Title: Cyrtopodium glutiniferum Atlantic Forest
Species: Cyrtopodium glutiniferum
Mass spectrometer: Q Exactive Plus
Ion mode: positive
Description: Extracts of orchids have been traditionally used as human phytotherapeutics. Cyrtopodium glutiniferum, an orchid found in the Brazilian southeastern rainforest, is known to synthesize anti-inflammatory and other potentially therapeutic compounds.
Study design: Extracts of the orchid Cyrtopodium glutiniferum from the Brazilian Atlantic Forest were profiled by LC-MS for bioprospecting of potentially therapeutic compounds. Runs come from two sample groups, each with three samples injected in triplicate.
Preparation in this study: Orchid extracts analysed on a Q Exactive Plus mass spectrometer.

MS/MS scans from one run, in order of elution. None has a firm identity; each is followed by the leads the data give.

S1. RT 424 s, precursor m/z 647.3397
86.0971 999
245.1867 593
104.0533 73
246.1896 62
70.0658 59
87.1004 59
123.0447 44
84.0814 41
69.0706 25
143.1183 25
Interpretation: Fragments with one fitting formula: 86.0971 C5H12N+, 70.0658 C4H8N+. Possible markers: 86.0971 (leucine or isoleucine immonium). Formula: undetermined. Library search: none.

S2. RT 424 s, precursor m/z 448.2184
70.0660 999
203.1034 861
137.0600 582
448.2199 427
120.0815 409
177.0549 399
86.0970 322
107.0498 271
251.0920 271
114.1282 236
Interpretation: Fragments with one fitting formula: 120.0815 C8H10N+, 114.1282 C7H16N+, 107.0498 C7H7O+, 86.0970 C5H12N+. Possible markers: 120.0815 (phenylalanine immonium), 86.0970 (leucine or isoleucine immonium). Formula: undetermined. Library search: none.

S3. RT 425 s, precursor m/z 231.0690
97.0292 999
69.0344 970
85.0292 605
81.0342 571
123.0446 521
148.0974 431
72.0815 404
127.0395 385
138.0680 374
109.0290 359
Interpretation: Fragments with one fitting formula: 127.0395 C6H7O3+, 123.0446 C7H7O2+, 109.0290 C6H5O2+, 97.0292 C5H5O2+, 85.0292 C4H5O2+, 81.0342 C5H5O+. Formula: undetermined. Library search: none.

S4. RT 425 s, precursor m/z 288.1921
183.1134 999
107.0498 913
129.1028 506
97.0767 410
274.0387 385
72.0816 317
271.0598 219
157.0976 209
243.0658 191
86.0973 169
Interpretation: Fragments with one fitting formula: 157.0976 C7H13N2O2+, 129.1028 C6H13N2O+, 107.0498 C7H7O+, 97.0767 C5H9N2+, 86.0973 C5H12N+, 72.0816 C4H10N+. Possible markers: 86.0973 (leucine or isoleucine immonium). Candidate ion formulas, none certain: C13H26N3O4+, score 0.36. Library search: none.

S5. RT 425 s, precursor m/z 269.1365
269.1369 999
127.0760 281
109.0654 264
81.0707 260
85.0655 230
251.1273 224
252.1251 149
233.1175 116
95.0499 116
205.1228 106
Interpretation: Mass differences fit H2O to 251.1273. Fragments with one fitting formula: 127.0760 C7H11O2+, 85.0655 C5H9O+, 81.0707 C6H9+. Candidate ion formulas, none certain: C12H22NaO5+, score 0.47. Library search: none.

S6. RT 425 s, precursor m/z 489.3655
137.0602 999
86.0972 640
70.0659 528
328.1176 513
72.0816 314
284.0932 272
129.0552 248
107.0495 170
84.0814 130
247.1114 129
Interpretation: Fragments with one fitting formula: 129.0552 C6H9O3+, 107.0495 C7H7O+, 86.0972 C5H12N+, 84.0814 C5H10N+, 72.0816 C4H10N+, 70.0659 C4H8N+. Possible markers: 86.0972 (leucine or isoleucine immonium), 70.0659 (proline immonium). Candidate ion formulas, none certain: C24H49N4O6+, score 0.10. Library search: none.

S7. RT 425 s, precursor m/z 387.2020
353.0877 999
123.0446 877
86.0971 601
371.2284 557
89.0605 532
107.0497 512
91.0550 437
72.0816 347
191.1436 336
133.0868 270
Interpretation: Fragments with one fitting formula: 133.0868 C6H13O3+, 123.0446 C7H7O2+, 107.0497 C7H7O+, 91.0550 C7H7+, 89.0605 C4H9O2+, 86.0971 C5H12N+, 72.0816 C4H10N+. Possible markers: 133.0868 (polyethylene glycol unit), 91.0550 (benzyl or tropylium), 89.0605 (polyethylene glycol unit). Formula: undetermined. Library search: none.

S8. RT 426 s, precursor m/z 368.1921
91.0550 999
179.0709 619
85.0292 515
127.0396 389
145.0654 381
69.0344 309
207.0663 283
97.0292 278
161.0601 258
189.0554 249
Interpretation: Best ion formula, uncertain: C15H30NO9+. The call may need more than this one scan. Confidence 0.59.
Peak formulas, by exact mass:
  m/z 69.0344 C4H5O+
  m/z 85.0292 C4H5O2+
  m/z 91.0550 C7H7+
  m/z 97.0292 C5H5O2+
  m/z 127.0396 C6H7O3+
  m/z 145.0654 C10H9O+
  m/z 161.0601 C10H9O2+
  m/z 179.0709 C10H11O3+
  m/z 189.0554 C11H9O3+

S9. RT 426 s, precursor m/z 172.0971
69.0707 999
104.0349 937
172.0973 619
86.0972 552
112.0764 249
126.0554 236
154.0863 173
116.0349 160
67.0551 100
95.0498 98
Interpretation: C8H14NO3+; most likely C8H13NO3 as [M+H]+. No structure assigned. Confidence 0.74.
Peak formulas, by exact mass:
  m/z 67.0551 C5H7+
  m/z 69.0707 C5H9+
  m/z 86.0972 C5H12N+ (C3H2O3 lost)
  m/z 95.0498 C6H7O+ (C2H7NO2 lost)
  m/z 104.0349 C3H6NO3+ (C5H8 lost)
  m/z 112.0764 C6H10NO+ (C2H4O2 lost)
  m/z 116.0349 C4H6NO3+ (C4H8 lost)
  m/z 126.0554 C6H8NO2+ (C2H6O lost)
  m/z 154.0863 C8H12NO2+ (H2O lost)
  m/z 172.0973 C8H14NO3+ (precursor)

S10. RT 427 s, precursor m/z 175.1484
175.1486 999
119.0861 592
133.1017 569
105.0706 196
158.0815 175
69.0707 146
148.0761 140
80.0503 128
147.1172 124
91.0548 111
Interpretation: Mass differences fit C2H4 to 147.1172, C3H6 to 133.1017, C4H8 to 119.0861. Fragments with one fitting formula: 147.1172 C11H15+, 133.1017 C10H13+, 119.0861 C9H11+, 105.0706 C8H9+, 91.0548 C7H7+, 69.0707 C5H9+. Possible markers: 91.0548 (benzyl or tropylium). Formula: undetermined. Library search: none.

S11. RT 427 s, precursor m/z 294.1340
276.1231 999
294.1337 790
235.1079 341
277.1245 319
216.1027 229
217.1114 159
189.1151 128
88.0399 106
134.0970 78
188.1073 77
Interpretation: C15H20NO5+; most likely C15H19NO5 as [M+H]+. No structure assigned.

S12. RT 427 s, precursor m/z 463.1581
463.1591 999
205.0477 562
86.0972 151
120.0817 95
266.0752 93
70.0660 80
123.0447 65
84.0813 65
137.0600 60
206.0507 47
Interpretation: Fragments with one fitting formula: 123.0447 C7H7O2+, 120.0817 C8H10N+, 86.0972 C5H12N+, 84.0813 C5H10N+. Possible markers: 120.0817 (phenylalanine immonium), 86.0972 (leucine or isoleucine immonium). Formula: undetermined. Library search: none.

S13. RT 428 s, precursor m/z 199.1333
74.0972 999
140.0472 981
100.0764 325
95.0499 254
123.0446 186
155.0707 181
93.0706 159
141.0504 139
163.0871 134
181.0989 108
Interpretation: C11H19O3+; most likely C11H18O3 as [M+H]+. No structure assigned.

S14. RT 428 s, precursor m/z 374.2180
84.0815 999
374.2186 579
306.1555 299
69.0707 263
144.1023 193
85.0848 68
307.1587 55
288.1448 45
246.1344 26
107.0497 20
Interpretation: Best ion formula, uncertain: C18H32NO7+. Confidence 0.66.
Peak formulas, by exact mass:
  m/z 69.0707 C5H9+
  m/z 84.0815 C5H10N+
  m/z 144.1023 C7H14NO2+
  m/z 288.1448 C13H22NO6+ (C5H10O lost)
  m/z 306.1555 C13H24NO7+ (C5H8 lost)
  m/z 374.2186 C18H32NO7+ (precursor)

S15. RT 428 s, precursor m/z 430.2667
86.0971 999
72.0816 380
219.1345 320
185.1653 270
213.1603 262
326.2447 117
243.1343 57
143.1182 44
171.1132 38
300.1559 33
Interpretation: Best ion formula, uncertain: C19H36N5O6+. The call may need more than this one scan. Confidence 0.66.
Peak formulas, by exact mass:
  m/z 72.0816 C4H10N+
  m/z 86.0971 C5H12N+
  m/z 143.1182 C7H15N2O+
  m/z 185.1653 C10H21N2O+
  m/z 213.1603 C11H21N2O2+
  m/z 219.1345 C9H19N2O4+
  m/z 243.1343 C11H19N2O4+
  m/z 326.2447 C17H32N3O3+

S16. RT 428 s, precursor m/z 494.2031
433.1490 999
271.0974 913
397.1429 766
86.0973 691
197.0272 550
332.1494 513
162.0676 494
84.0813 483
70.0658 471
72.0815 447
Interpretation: Fragments with one fitting formula: 86.0973 C5H12N+, 84.0813 C5H10N+, 72.0815 C4H10N+, 70.0658 C4H8N+. Possible markers: 86.0973 (leucine or isoleucine immonium), 84.0813 (lysine or pipecolate immonium), 70.0658 (proline immonium). Formula: undetermined. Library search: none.

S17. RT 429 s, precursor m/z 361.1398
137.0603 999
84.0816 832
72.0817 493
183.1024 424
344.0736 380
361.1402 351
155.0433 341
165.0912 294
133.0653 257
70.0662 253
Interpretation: Best ion formula, uncertain: C18H21N2O6+. The call may need more than this one scan. Confidence 0.67.
Peak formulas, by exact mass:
  m/z 70.0662 C4H8N+
  m/z 72.0817 C4H10N+
  m/z 84.0816 C5H10N+
  m/z 133.0653 C9H9O+
  m/z 137.0603 C8H9O2+
  m/z 165.0912 C10H13O2+
  m/z 183.1024 C10H15O3+
  m/z 361.1402 C18H21N2O6+ (precursor)

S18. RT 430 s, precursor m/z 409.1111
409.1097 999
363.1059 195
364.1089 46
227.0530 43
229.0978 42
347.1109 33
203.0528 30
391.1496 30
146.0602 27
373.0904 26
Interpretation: Mass differences fit 2 H2O to 373.0904, CH2O2 to 363.1059. Formula: undetermined. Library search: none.

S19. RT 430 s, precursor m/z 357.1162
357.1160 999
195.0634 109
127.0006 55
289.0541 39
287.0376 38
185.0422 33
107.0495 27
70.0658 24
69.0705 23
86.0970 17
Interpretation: Mass differences fit C5H8 to 289.0541, C6H10O5 to 195.0634. Fragments with one fitting formula: 107.0495 C7H7O+, 86.0970 C5H12N+, 70.0658 C4H8N+, 69.0705 C5H9+. Possible markers: 86.0970 (leucine or isoleucine immonium), 70.0658 (proline immonium). Formula: undetermined. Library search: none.

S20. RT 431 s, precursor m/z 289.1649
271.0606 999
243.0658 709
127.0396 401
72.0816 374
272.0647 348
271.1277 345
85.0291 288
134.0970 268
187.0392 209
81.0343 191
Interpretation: Fragments with one fitting formula: 134.0970 C9H12N+, 127.0396 C6H7O3+, 85.0291 C4H5O2+, 81.0343 C5H5O+, 72.0816 C4H10N+. Formula: undetermined. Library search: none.

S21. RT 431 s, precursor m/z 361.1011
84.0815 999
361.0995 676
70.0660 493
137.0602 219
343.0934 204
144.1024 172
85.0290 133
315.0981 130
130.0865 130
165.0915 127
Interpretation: Fragments with one fitting formula: 144.1024 C7H14NO2+, 130.0865 C6H12NO2+, 85.0290 C4H5O2+, 84.0815 C5H10N+, 70.0660 C4H8N+. Possible markers: 84.0815 (lysine or pipecolate immonium), 70.0660 (proline immonium). Candidate ion formulas, none certain: C15H18N2NaO7+, score 0.40; C12H22KN2O8+, score 0.31; C10H22N2O10P+, score 0.19. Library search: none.

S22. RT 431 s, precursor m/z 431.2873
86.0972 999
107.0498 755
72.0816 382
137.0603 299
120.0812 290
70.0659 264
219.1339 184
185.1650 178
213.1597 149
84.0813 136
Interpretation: C20H39N4O6+; most likely C20H38N4O6 as [M+H]+. No structure assigned. Likely class: Polypeptides. This scan alone may not settle the call. Confidence 0.91.
Peak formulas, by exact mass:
  m/z 70.0659 C4H8N+
  m/z 72.0816 C4H10N+
  m/z 84.0813 C5H10N+
  m/z 86.0972 C5H12N+
  m/z 107.0498 C7H7O+
  m/z 120.0812 C8H10N+
  m/z 137.0603 C8H9O2+
  m/z 185.1650 C10H21N2O+

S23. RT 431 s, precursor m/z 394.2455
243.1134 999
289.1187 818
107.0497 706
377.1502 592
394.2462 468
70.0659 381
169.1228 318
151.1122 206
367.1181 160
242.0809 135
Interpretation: Fragments with one fitting formula: 169.1228 C10H17O2+, 151.1122 C10H15O+, 107.0497 C7H7O+, 70.0659 C4H8N+. Possible markers: 70.0659 (proline immonium). Formula: undetermined. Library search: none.

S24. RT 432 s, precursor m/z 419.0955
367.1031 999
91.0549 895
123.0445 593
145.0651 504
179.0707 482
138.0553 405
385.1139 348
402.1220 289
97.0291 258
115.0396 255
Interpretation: Fragments with one fitting formula: 145.0651 C10H9O+, 138.0553 C7H8NO2+, 123.0445 C7H7O2+, 115.0396 C5H7O3+, 97.0291 C5H5O2+, 91.0549 C7H7+. Possible markers: 91.0549 (benzyl or tropylium). Formula: undetermined. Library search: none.

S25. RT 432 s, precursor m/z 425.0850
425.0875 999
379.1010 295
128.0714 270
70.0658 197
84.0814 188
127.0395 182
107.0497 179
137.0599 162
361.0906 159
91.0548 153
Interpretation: Fragments with one fitting formula: 128.0714 C6H10NO2+, 127.0395 C6H7O3+, 107.0497 C7H7O+, 91.0548 C7H7+, 84.0814 C5H10N+, 70.0658 C4H8N+. Possible markers: 91.0548 (benzyl or tropylium), 84.0814 (lysine or pipecolate immonium), 70.0658 (proline immonium). Formula: undetermined. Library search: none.

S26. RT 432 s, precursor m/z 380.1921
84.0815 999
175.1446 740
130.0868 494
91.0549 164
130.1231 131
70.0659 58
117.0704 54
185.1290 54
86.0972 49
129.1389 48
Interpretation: Fragments with one fitting formula: 130.1231 C7H16NO+, 130.0868 C6H12NO2+, 117.0704 C9H9+, 91.0549 C7H7+, 84.0815 C5H10N+, 70.0659 C4H8N+. Possible markers: 91.0549 (benzyl or tropylium), 84.0815 (lysine or pipecolate immonium). Formula: undetermined. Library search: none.

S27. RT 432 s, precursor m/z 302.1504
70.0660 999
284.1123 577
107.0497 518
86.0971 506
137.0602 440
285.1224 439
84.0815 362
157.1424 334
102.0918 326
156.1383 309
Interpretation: Fragments with one fitting formula: 107.0497 C7H7O+, 102.0918 C5H12NO+, 86.0971 C5H12N+, 84.0815 C5H10N+, 70.0660 C4H8N+. Possible markers: 86.0971 (leucine or isoleucine immonium), 84.0815 (lysine or pipecolate immonium), 70.0660 (proline immonium). Formula: undetermined. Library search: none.

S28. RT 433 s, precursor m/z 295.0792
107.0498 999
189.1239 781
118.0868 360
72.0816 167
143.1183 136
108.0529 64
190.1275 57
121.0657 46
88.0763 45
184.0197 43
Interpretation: Composition C12H16NaO7+; not identified further. This ion alone may not settle the call. Much of the strong signal is not assigned to this ion.

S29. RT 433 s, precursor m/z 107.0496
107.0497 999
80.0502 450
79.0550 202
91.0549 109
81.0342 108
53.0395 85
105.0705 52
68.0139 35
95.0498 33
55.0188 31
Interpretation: Composition C7H7O+; not identified further.

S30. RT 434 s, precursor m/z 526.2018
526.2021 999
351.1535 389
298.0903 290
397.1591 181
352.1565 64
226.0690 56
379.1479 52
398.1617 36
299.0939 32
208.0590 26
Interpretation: Best ion formula, uncertain: C21H33N3NaO11+. Confidence 0.53.
Peak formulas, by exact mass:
  m/z 208.0590 C8H11NNaO4+
  m/z 351.1535 C15H24N2NaO6+
  m/z 397.1591 C16H26N2NaO8+
  m/z 526.2021 C21H33N3NaO11+ (precursor)
